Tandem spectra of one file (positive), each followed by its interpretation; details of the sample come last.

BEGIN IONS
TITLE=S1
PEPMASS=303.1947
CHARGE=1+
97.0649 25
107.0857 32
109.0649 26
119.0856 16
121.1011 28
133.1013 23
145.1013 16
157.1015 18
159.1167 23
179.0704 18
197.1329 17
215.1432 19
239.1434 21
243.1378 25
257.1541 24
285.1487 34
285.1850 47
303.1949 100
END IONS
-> Fragments with one fitting formula: 119.0856 C9H11+, 109.0649 C7H9O+, 107.0857 C8H11+, 97.0649 C6H9O+. RT 531 s.

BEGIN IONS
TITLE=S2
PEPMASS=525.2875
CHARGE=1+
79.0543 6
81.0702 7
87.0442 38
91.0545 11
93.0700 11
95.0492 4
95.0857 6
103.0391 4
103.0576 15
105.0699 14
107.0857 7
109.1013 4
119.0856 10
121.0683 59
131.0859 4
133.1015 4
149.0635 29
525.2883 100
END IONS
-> Fragments with one fitting formula: 131.0859 C10H11+, 119.0856 C9H11+, 109.1013 C8H13+, 107.0857 C8H11+, 105.0699 C8H9+, 103.0391 C4H7O3+, 95.0857 C7H11+, 95.0492 C6H7O+, 93.0700 C7H9+, 91.0545 C7H7+, 87.0442 C4H7O2+, 81.0702 C6H9+, 79.0543 C6H7+. Commonly read as 91.0545 (benzyl or tropylium), though other structures fit. RT 570 s.

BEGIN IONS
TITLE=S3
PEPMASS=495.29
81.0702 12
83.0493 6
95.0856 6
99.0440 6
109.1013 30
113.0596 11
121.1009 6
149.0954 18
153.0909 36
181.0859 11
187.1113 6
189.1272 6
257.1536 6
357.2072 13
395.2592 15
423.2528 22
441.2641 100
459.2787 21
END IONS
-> Fragments with one fitting formula: 113.0596 C6H9O2+, 109.1013 C8H13+, 99.0440 C5H7O2+, 95.0856 C7H11+, 83.0493 C5H7O+, 81.0702 C6H9+. RT 571 s.

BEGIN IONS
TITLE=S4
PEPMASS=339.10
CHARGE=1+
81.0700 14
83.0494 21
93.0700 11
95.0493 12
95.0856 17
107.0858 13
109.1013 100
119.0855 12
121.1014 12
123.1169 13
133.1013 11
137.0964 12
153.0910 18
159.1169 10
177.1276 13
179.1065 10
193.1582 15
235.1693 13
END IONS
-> Fragments with one fitting formula: 137.0964 C9H13O+, 123.1169 C9H15+, 119.0855 C9H11+, 109.1013 C8H13+, 107.0858 C8H11+, 95.0856 C7H11+, 95.0493 C6H7O+, 93.0700 C7H9+, 83.0494 C5H7O+, 81.0700 C6H9+. RT 593 s.

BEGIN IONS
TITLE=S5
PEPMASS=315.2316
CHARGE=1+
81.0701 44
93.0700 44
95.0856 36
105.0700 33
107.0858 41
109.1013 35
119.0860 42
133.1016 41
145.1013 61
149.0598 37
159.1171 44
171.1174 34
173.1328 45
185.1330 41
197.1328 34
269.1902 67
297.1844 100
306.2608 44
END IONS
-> Fragments with one fitting formula: 173.1328 C13H17+, 171.1174 C13H15+, 119.0860 C9H11+, 109.1013 C8H13+, 107.0858 C8H11+, 105.0700 C8H9+, 95.0856 C7H11+, 93.0700 C7H9+, 81.0701 C6H9+. RT 606 s.

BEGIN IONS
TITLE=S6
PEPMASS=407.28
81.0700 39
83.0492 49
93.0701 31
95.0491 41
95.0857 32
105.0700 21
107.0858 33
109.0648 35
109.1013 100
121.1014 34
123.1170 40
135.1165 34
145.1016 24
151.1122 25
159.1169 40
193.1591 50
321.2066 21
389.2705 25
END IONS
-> Fragments with one fitting formula: 151.1122 C10H15O+, 135.1165 C10H15+, 123.1170 C9H15+, 109.1013 C8H13+, 109.0648 C7H9O+, 107.0858 C8H11+, 105.0700 C8H9+, 95.0857 C7H11+, 95.0491 C6H7O+, 93.0701 C7H9+, 83.0492 C5H7O+, 81.0700 C6H9+. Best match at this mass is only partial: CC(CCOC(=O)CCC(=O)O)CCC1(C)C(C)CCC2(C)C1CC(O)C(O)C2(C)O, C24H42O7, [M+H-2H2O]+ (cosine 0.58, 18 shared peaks). RT 613 s.

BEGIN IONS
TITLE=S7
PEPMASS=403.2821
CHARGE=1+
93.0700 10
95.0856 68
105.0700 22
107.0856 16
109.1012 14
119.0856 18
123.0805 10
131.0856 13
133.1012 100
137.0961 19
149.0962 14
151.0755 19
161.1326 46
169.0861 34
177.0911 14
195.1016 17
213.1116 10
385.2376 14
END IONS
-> Fragments with one fitting formula: 161.1326 C12H17+, 149.0962 C10H13O+, 137.0961 C9H13O+, 131.0856 C10H11+, 123.0805 C8H11O+, 119.0856 C9H11+, 109.1012 C8H13+, 107.0856 C8H11+, 105.0700 C8H9+, 95.0856 C7H11+, 93.0700 C7H9+. RT 629 s.

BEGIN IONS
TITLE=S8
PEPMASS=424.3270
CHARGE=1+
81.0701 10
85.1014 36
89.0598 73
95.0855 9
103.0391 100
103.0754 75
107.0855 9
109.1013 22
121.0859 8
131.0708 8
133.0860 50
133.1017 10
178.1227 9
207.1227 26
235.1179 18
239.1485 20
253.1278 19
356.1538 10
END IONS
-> Fragments with one fitting formula: 131.0708 C6H11O3+, 109.1013 C8H13+, 107.0855 C8H11+, 103.0754 C5H11O2+, 103.0391 C4H7O3+, 95.0855 C7H11+, 89.0598 C4H9O2+, 85.1014 C6H13+, 81.0701 C6H9+. Commonly read as 89.0598 (polyethylene glycol unit), though other structures fit. RT 636 s.

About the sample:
Source given for the study: environmental samples
Mass spectrometer: Q Exactive
Extract: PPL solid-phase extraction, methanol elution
Material: seawater dissolved organic matter
Method: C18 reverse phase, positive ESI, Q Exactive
Latitude and longitude as deposited: 34.85 N, 121.50 W
Title: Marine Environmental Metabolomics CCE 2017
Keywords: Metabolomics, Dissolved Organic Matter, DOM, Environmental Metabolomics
